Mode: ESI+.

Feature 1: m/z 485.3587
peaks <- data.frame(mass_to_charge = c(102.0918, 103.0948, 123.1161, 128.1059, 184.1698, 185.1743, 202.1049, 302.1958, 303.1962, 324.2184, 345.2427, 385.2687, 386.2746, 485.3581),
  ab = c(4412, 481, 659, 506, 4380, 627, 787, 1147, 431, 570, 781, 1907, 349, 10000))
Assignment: [M+H]+ of C26H48N2O6; a weak lead is CC1(C)CC(OC(=O)CCC(=O)OC2CC(C)(C)N(CCO)C(C)(C)C2)CC(C)(C)N1CCO or something close to it. Class: Piperidines. Confidence 0.52. Elutes at 91 s.
Chance of each structure for C26H48N2O6 [M+H]+: CC1(C)CC(OC(=O)CCC(=O)OC2CC(C)(C)N(CCO)C(C)(C)C2)CC(C)(C)N1CCO (0.30); CCON1C(C)(C)CC(OC(=O)CCC(=O)OC2CC(C)(C)N(OCC)C(C)(C)C2)CC1(C)C (0.05); none of these (0.65)
Fragment ions: m/z 102.0918 C5H12NO+; m/z 184.1698 C11H22NO+; m/z 302.1958 C15H28NO5+; m/z 324.2184 C18H30NO4+; m/z 385.2687 C20H37N2O5+; m/z 485.3581 C26H49N2O6+ precursor

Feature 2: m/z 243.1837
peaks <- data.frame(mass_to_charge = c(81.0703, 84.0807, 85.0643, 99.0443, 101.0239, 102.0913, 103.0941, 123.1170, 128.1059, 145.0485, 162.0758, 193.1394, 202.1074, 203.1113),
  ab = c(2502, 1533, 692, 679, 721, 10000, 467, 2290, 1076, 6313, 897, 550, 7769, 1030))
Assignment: Low-mass fragments fit 84.0807 C5H10N+, 81.0703 C6H9+. Elutes at 90 s.

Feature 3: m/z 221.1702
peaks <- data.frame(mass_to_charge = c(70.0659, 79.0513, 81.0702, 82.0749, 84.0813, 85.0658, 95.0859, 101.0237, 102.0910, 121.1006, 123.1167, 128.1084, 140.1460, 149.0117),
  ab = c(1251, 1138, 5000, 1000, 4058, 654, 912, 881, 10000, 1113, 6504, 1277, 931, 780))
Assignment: Unknown. Elutes at 165 s.

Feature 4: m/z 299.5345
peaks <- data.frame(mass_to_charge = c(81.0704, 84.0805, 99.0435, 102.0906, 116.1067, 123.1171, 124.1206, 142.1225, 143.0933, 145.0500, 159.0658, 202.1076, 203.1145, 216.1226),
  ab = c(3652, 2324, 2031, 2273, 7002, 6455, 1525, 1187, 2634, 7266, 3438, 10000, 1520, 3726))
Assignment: Low-mass fragments fit 84.0805 C5H10N+, 81.0704 C6H9+. Elutes at 209 s.

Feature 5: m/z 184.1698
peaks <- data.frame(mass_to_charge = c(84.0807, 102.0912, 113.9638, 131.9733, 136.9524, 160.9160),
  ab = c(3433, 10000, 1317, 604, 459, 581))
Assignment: C11H22NO+; most likely C11H21NO as [M+H]+. No structure assigned. Confidence 0.88. Elutes at 48 s.
Fragment ions: m/z 84.0807 C5H10N+; m/z 102.0912 C5H12NO+

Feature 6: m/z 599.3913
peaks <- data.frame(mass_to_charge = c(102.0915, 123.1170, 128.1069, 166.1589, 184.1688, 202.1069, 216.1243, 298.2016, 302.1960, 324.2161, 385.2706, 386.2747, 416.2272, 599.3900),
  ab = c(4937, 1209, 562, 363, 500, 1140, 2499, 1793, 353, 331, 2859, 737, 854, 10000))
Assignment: Low-mass fragments fit 166.1589 C11H20N+, 128.1069 C7H14NO+, 102.0915 C5H12NO+. Elutes at 190 s.

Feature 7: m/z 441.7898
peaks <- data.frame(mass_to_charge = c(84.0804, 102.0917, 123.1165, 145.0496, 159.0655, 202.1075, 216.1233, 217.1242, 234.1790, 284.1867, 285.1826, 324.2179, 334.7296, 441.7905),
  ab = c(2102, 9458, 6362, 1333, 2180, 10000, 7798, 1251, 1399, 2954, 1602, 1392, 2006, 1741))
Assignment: Low-mass fragments fit 102.0917 C5H12NO+, 84.0804 C5H10N+. Elutes at 199 s.

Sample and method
MS platform: maXis
Sample: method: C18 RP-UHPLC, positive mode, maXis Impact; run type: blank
Data set: FOOD Project - Plate 1
Keywords: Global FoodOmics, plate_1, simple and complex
